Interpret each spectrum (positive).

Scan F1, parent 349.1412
VERY STRONG (70-100%) | 331.131 [C18H15N6O+]
MEDIUM (10-30%) | 188.072 [C11H10NO2+] / 195.091 / 258.116 / 332.130 / 347.161
WEAK (0-10%) | 104.055 / 120.083 / 130.063 / 136.078 / 138.052 / 144.080 / 146.059 / 147.045 [C9H7O2+] / 158.099 / 168.103 / 169.078 / 170.059 / 184.110 / 194.101 / 196.079 / 197.073 / 206.083 / 207.092 [C14H11N2+] / 209.098 / 210.090 [C12H10N4+•] / 215.085 / 223.090 / 230.120 / 241.096 / 251.101 / 254.079 / 268.101 / 285.124 / 286.112 / 331.065
What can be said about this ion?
Best ion formula, uncertain: C18H17N6O2+. Eluted at 183 s.

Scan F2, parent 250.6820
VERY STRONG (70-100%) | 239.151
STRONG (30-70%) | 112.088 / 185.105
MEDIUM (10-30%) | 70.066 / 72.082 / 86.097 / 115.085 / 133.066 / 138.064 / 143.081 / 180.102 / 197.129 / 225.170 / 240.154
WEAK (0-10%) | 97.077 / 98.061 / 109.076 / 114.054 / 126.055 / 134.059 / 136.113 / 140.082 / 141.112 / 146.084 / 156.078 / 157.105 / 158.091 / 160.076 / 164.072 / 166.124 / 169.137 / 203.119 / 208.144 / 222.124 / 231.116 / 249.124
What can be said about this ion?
No formula scored well. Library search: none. Eluted at 206 s.

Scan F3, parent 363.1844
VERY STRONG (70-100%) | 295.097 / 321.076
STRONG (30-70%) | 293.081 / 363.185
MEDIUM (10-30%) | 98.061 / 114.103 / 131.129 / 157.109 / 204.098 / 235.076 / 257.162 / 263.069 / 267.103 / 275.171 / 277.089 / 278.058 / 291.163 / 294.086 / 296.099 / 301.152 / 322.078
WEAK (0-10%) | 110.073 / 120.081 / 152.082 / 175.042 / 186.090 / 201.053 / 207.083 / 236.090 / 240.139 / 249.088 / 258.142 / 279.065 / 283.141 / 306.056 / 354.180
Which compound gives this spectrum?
Low-mass fragments fit 157.109 C6H13N4O+, 120.081 C8H10N+, 114.103 C5H12N3+, 98.061 C5H8NO+. No formula scored well. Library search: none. Eluted at 203 s.

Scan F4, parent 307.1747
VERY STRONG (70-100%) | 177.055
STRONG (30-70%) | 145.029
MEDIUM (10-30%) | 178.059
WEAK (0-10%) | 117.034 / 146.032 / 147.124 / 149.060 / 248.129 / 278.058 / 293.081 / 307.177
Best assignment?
Tentative formulas, best first: C13H24N4NaO3+ (68% of fragment height). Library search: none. Eluted at 187 s.

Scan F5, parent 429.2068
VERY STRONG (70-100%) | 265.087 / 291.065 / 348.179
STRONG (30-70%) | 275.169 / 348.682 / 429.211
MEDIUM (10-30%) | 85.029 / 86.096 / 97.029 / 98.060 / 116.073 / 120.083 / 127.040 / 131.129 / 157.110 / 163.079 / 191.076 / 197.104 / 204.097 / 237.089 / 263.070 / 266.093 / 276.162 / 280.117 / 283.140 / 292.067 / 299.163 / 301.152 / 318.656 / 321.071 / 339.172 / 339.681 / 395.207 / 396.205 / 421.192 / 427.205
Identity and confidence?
Low-mass fragments fit 131.129 C5H15N4+, 127.040 C6H7O3+, 98.060 C5H8NO+, 97.029 C5H5O2+, 86.096 C5H12N+, 85.029 C4H5O2+. Commonly read as 86.096 (leucine or isoleucine immonium), though other structures fit. Tentative formulas, best first: C19H30N6NaO2S+ (78% of fragment height). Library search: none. Eluted at 202 s.

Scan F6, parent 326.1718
VERY STRONG (70-100%) | 116.070 [C5H10NO2+] / 183.113 [C9H15N2O2+]
STRONG (30-70%) | 136.076 [C8H10NO+]
MEDIUM (10-30%) | 70.066 / 72.082 / 84.046 / 91.056 / 138.090 / 161.105 / 169.133 [C9H17N2O+] / 184.113 / 212.094
WEAK (0-10%) | 110.080 / 117.072 / 119.052 / 120.082 [C8H10N+] / 127.040 [C6H7O3+] / 137.076 / 139.091 / 141.105 / 144.081 [C10H10N+] / 146.060 [C9H8NO+] / 162.114 [C7H16NO3+] / 163.098 / 163.124 [C10H15N2+] / 168.101 / 177.104 / 178.089 / 192.068 / 194.081 [C10H12NO3+] / 211.108 [C10H15N2O3+] / 229.151 / 280.130 [C13H18N3O4+] / 306.181 / 324.135 / 324.187
Annotation?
Ion C15H24N3O5+, likely [M+H]+ of C15H23N3O5; structure open. Eluted at 183 s.
Structure candidates, most likely first: 0.17 CC(C)C(NC(=O)C1CCC(=O)N1)C(=O)N1CCCC1C(=O)O as [M+H]+ (in silico) | 0.08 Glu-Val-Pro, CC(C)C(NC(=O)C(N)CCC(=O)O)C(=O)N1CCCC1C(=O)O as [M+H-H2O]+ | 0.75 not listed

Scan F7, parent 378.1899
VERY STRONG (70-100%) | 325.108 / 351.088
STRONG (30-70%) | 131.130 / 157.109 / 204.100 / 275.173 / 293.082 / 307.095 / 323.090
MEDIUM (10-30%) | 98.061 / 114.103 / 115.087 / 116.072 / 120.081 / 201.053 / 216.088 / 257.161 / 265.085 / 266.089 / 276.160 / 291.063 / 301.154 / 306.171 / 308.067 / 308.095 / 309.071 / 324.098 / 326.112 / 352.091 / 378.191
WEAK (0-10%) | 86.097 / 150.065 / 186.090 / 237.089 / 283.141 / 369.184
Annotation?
Low-mass fragments fit 157.109 C6H13N4O+, 131.130 C5H15N4+, 120.081 C8H10N+, 115.087 C5H11N2O+, 98.061 C5H8NO+, 86.097 C5H12N+. Commonly read as 120.081 (phenylalanine immonium), though other structures fit. No formula scored well. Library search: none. Eluted at 208 s.

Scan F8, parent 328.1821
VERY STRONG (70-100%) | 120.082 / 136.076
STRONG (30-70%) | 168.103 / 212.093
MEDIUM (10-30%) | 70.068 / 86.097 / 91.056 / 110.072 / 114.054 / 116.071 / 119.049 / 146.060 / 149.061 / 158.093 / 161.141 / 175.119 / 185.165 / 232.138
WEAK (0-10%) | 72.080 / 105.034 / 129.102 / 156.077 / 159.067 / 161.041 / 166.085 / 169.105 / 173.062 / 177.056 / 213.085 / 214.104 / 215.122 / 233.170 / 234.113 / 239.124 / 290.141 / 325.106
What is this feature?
Low-mass fragments fit 156.077 C6H10N3O2+, 116.071 C5H10NO2+, 86.097 C5H12N+. Commonly read as 86.097 (leucine or isoleucine immonium), though other structures fit. No formula scored well. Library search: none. Eluted at 201 s.

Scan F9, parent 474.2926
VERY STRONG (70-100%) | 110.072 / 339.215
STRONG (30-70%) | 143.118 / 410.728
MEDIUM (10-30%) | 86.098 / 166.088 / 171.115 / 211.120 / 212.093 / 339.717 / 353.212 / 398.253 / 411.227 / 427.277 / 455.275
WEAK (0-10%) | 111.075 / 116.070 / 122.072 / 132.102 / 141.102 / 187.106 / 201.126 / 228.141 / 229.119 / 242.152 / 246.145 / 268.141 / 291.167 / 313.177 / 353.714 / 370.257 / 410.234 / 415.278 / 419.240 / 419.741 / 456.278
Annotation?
Low-mass fragments fit 143.118 C7H15N2O+, 122.072 C6H8N3+, 116.070 C5H10NO2+. No formula scored well. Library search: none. Eluted at 196 s.

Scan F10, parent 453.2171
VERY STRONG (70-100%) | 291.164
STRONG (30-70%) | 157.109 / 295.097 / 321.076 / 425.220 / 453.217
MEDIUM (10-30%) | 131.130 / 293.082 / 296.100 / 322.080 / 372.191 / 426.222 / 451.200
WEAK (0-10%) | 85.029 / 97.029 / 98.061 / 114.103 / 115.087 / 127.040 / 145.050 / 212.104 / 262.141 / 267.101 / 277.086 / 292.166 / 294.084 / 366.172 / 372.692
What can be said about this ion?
Precursor loses C6H10O5 to 291.164. Low-mass fragments fit 131.130 C5H15N4+, 127.040 C6H7O3+, 98.061 C5H8NO+, 85.029 C4H5O2+. No formula scored well. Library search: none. Eluted at 189 s.

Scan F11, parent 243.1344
VERY STRONG (70-100%) | 84.046 [C4H6NO+]
STRONG (30-70%) | 86.097 [C5H12N+]
MEDIUM (10-30%) | 132.102 [C6H14NO2+]
WEAK (0-10%) | 85.048 / 87.103 / 138.090 / 152.109 / 197.129 [C10H17N2O2+] / 199.114 / 241.097
Annotation?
Ion formula C11H19N2O4+; adduct and structure open. This scan alone may not settle the call. Eluted at 174 s.
Structure candidates for C11H18N2O4 [M+H]+, most likely first: 0.20 Pyroglutamylleucine, CC(C)CC(NC(=O)C1CCC(=O)N1)C(=O)O | 0.06 PyroglutamylIsoleucine, CCC(C)C(NC(=O)C1CCC(=O)N1)C(=O)O | 0.74 not listed

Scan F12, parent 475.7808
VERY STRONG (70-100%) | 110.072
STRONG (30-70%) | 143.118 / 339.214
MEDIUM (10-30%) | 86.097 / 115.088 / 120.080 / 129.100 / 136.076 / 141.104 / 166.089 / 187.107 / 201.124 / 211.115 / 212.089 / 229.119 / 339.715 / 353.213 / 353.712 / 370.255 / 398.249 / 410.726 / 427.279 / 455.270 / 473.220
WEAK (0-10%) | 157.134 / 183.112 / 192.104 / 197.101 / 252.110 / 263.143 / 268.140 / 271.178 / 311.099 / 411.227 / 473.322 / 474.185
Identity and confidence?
Low-mass fragments fit 143.118 C7H15N2O+, 110.072 C5H8N3+, 86.097 C5H12N+. Commonly read as 110.072 (histidine immonium), though other structures fit. No formula scored well. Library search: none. Eluted at 199 s.

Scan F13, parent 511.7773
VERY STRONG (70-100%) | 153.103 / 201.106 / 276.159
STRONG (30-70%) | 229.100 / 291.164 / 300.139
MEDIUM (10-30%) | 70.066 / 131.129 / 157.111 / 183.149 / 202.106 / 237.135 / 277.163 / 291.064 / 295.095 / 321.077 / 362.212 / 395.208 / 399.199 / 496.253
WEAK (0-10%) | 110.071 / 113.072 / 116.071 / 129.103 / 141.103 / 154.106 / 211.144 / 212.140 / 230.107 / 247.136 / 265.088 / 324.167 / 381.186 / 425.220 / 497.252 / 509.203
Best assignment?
Low-mass fragments fit 153.103 C8H13N2O+, 141.103 C7H13N2O+, 131.129 C5H15N4+, 129.103 C6H13N2O+, 116.071 C5H10NO2+, 113.072 C5H9N2O+, 110.071 C5H8N3+. No formula scored well. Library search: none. Eluted at 207 s.

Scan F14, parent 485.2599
VERY STRONG (70-100%) | 197.129 [C10H17N2O2+] / 243.135 [C11H19N2O4+]
STRONG (30-70%) | 132.102 [C6H14NO2+]
MEDIUM (10-30%) | 86.097 [C5H12N+] / 198.130 / 244.137 / 307.117 [C14H17N3O5+•]
WEAK (0-10%) | 72.082 [C4H10N+] / 81.915 / 84.043 / 110.073 / 116.072 [C5H10NO2+] / 120.081 / 127.030 / 129.103 [C6H13N2O+] / 133.103 / 136.078 / 141.065 / 143.115 / 156.074 / 166.086 [C9H12NO2+] / 173.097 / 203.118 [C12H15N2O+] / 225.124 [C11H17N2O3+] / 226.121 / 234.132 / 245.140 / 258.114 [C15H16NO3+] / 273.134 / 308.120 / 322.163 / 325.186 / 337.103 / 482.249 / 483.183 / 483.239
Best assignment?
Best ion formula, uncertain: C22H37N4O8+. Eluted at 177 s.

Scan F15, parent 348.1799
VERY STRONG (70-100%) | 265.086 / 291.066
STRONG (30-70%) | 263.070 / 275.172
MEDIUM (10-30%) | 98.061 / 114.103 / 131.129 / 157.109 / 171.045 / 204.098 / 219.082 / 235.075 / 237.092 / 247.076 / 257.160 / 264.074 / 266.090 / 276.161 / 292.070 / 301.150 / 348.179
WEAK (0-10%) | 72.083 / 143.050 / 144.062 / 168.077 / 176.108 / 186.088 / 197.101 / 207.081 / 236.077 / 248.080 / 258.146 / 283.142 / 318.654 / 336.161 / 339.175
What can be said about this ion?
Low-mass fragments fit 131.129 C5H15N4+, 114.103 C5H12N3+, 98.061 C5H8NO+. No formula scored well. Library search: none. Eluted at 205 s.

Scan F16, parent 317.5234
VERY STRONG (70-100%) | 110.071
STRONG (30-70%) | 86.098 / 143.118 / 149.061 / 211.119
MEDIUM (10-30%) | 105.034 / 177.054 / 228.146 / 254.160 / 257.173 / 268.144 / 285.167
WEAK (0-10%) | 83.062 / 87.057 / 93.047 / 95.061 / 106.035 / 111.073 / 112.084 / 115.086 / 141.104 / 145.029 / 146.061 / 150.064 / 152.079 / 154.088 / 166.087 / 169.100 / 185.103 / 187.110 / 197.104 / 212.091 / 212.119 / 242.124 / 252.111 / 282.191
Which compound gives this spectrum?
Low-mass fragments fit 115.086 C5H11N2O+, 110.071 C5H8N3+, 95.061 C5H7N2+. Commonly read as 110.071 (histidine immonium), though other structures fit. No formula scored well. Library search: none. Eluted at 199 s.

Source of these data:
Source given for the study: food metagenome
MS platform: maXis
This injection: beverage category: beer; extract: ethanol extraction; material: Ballast Point Russian Imperial Stout-9.8% ABV; method: C18 RP-UHPLC, positive mode, Bruker maXis Impact
Project: GFOP beverage
Keywords: food, beverage
Accession: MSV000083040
